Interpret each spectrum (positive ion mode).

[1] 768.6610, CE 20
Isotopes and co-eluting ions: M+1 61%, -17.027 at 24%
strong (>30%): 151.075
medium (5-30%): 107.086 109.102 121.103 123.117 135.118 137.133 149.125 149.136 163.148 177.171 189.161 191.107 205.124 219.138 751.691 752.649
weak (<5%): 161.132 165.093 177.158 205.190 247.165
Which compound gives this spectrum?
Likely formula C53H82O2 ([M+NH4]+, ion C53H86NO2+). It comes off at 428 s.
Ranked candidates for C53H82O2 [M+NH4]+: plastochromanol 8, CC(C)=CCCC(C)=CCCC(C)=CCCC(C)=CCCC(C)=CCCC(C)=CCCC(C)=CCCC(C)=CCCC1(C)CCc2cc(O)c(C)c(C)c2O1: 0.22 | plastoquinol-9, CC(C)=CCCC(C)=CCCC(C)=CCCC(C)=CCCC(C)=CCCC(C)=CCCC(C)=CCCC(C)=CCCC(C)=CCc1cc(O)c(C)c(C)c1O: 0.12 | none of these: 0.66
Peaks: 107.086 C8H11+ | 123.117 C9H15+ | 137.133 C10H17+ | 151.075 C9H11O2+ | 161.132 C12H17+ | 163.148 C12H19+ | 191.107 C12H15O2+ | 205.124 C13H17O2+ | 219.138 C14H19O2+

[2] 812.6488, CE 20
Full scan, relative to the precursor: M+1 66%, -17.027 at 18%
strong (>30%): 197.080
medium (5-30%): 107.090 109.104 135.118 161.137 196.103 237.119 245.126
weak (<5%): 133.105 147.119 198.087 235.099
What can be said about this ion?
Tentatively the lipid PA O-44:4 (C47H87O7P, [M+NH4]+). It comes off at 426 s.
Peaks: 135.118 C10H15+ | 197.080 C10H13O4+

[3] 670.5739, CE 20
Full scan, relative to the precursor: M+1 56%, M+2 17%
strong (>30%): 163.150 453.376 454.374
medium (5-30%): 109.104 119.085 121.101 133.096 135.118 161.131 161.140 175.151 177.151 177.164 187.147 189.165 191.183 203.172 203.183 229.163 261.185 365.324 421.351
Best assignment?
Tentative composition C43H76NO4+. This scan alone may not settle the call. It comes off at 412 s.

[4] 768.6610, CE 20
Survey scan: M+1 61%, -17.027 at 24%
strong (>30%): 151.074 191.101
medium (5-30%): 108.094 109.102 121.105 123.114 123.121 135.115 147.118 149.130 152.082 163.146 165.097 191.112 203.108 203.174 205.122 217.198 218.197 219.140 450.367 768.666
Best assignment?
Tentative composition C53H86NO2+. This scan alone may not settle the call. It comes off at 428 s.
Peaks: 109.102 C8H13+ | 151.074 C9H11O2+ | 203.108 C13H15O2+ | 205.122 C13H17O2+ | 768.666 C53H86NO2+ precursor

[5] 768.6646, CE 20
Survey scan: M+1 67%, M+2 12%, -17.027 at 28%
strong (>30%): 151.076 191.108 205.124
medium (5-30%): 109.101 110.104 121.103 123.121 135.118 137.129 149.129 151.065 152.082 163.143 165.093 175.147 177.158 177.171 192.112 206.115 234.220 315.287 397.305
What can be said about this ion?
The ion is C53H86NO2+. This scan alone may not settle the call. It comes off at 428 s.

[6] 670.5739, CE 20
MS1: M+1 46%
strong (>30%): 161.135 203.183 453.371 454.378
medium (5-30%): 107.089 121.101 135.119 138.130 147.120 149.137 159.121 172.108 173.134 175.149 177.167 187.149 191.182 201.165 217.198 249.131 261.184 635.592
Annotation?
Tentative composition C43H76NO4+. This scan alone may not settle the call. It comes off at 412 s.

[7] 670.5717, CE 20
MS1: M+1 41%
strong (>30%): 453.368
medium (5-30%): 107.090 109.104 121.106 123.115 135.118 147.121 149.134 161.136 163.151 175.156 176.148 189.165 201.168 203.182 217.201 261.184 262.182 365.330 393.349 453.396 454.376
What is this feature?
Tentative composition C43H76NO4+. This scan alone may not settle the call. It comes off at 414 s.

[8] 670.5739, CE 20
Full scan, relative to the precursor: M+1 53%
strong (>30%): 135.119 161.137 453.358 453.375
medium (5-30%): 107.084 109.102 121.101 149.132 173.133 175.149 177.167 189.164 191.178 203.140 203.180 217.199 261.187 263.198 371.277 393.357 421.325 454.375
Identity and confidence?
Tentative composition C43H76NO4+. It comes off at 411 s.
Peaks: 109.102 C8H13+ | 121.101 C9H13+ | 149.132 C11H17+ | 173.133 C13H17+ | 175.149 C13H19+ | 189.164 C14H21+ | 191.178 C14H23+ | 203.180 C15H23+ | 453.358 C30H47NO2+• | 453.375 C31H49O2+

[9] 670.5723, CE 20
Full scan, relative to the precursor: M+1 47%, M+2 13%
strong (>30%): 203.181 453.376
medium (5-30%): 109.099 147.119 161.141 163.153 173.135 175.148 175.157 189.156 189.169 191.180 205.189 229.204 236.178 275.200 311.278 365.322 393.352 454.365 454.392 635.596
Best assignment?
Tentative composition C43H76NO4+. It comes off at 413 s.
Peaks: 175.148 C13H19+ | 191.180 C14H23+ | 275.200 C18H27O2+ | 365.322 C27H41+ | 393.352 C29H45+ | 453.376 C31H49O2+ | 454.365 C30H48NO2+ | 454.392 C27H52NO4+

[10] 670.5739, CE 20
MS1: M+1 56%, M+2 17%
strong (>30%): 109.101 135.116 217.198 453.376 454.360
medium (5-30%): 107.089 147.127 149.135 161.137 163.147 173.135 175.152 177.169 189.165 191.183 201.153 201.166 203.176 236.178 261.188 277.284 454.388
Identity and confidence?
Tentative composition C43H76NO4+. Some main peaks are unassigned, so the spectrum may be mixed. It comes off at 412 s.

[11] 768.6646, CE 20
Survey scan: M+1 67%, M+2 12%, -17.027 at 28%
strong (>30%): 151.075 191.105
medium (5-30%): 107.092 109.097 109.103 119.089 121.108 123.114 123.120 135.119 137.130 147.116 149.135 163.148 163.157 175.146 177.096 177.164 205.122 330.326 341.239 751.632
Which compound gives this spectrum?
The ion is C53H86NO2+. This scan alone may not settle the call. It comes off at 427 s.

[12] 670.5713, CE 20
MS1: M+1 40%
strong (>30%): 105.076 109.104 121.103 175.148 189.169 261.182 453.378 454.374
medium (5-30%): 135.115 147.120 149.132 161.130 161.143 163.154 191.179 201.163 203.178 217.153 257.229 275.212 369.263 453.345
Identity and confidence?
Tentative composition C43H76NO4+. This scan alone may not settle the call. Some main peaks are unassigned, so the spectrum may be mixed. It comes off at 415 s.

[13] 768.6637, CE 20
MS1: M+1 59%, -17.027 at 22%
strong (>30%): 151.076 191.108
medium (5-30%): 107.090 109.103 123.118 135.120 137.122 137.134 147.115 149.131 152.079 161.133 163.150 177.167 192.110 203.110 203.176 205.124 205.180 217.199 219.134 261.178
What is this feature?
Tentative composition C53H86NO2+. It comes off at 429 s.
Peaks: 137.134 C10H17+ | 151.076 C9H11O2+ | 161.133 C12H17+ | 191.108 C12H15O2+ | 205.124 C13H17O2+

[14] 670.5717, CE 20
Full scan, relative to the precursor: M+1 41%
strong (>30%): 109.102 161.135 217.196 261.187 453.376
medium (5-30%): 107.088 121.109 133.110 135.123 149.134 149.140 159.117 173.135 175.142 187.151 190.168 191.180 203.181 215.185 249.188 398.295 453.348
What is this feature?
Tentative composition C43H76NO4+. It comes off at 414 s.

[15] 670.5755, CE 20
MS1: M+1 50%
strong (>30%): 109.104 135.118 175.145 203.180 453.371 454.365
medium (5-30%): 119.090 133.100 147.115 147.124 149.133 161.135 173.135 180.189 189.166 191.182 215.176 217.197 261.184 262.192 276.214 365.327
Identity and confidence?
Tentative composition C43H76NO4+. It comes off at 413 s.

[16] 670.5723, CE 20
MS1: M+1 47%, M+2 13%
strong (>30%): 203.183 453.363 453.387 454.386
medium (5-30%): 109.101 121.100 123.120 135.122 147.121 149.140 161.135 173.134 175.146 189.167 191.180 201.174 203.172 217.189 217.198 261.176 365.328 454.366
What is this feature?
Tentative composition C43H76NO4+. Some main peaks are unassigned, so the spectrum may be mixed. It comes off at 413 s.

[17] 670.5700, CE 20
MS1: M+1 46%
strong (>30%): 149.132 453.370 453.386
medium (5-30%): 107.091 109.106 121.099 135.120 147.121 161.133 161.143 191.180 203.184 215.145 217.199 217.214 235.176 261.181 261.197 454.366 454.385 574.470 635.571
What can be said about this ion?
Tentative composition C43H76NO4+. This scan alone may not settle the call. It comes off at 414 s.

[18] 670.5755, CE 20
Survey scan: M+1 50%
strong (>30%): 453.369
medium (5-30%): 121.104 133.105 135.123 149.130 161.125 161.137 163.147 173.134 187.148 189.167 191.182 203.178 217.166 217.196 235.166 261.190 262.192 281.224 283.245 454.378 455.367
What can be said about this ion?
Tentative composition C43H76NO4+. This scan alone may not settle the call. It comes off at 413 s.

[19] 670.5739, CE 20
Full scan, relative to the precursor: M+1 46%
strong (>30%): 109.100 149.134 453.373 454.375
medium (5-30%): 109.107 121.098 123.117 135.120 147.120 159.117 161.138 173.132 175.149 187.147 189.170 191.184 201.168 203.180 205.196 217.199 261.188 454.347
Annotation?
Tentative composition C43H76NO4+. This scan alone may not settle the call. It comes off at 412 s.
Peaks: 109.100 C8H13+ | 123.117 C9H15+ | 149.134 C11H17+ | 159.117 C12H15+ | 173.132 C13H17+ | 175.149 C13H19+ | 187.147 C14H19+ | 203.180 C15H23+ | 205.196 C15H25+ | 453.373 C31H49O2+ | 454.347 C30H46O3+•

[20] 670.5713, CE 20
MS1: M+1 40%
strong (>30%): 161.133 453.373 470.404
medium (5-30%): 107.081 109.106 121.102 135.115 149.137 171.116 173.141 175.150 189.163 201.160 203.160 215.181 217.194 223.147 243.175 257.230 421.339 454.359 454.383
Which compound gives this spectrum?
Tentative composition C43H76NO4+. This scan alone may not settle the call. It comes off at 415 s.
Peaks: 121.102 C9H13+ | 161.133 C12H17+ | 171.116 C13H15+ | 189.163 C14H21+ | 215.181 C16H23+ | 217.194 C16H25+ | 223.147 C17H19+ | 243.175 C17H23O+ | 453.373 C31H49O2+ | 454.383 C31H50O2+•

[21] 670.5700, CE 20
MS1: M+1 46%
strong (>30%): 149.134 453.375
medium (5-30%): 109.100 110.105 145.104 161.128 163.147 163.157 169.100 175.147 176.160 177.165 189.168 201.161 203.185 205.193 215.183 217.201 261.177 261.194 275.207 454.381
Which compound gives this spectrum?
Tentative composition C43H76NO4+. This scan alone may not settle the call. It comes off at 414 s.

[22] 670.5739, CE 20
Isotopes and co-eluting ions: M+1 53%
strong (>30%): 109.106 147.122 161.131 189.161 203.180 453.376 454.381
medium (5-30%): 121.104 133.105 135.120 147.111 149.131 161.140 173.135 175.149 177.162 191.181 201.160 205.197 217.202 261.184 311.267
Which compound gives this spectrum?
Tentative composition C43H76NO4+. This scan alone may not settle the call. It comes off at 411 s.

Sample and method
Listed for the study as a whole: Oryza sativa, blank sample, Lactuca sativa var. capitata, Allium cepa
Mass spectrometer: Waters Xevo G2 Q-Tof
Run details: tissue: pericarp; organism: Ananas comosus
Data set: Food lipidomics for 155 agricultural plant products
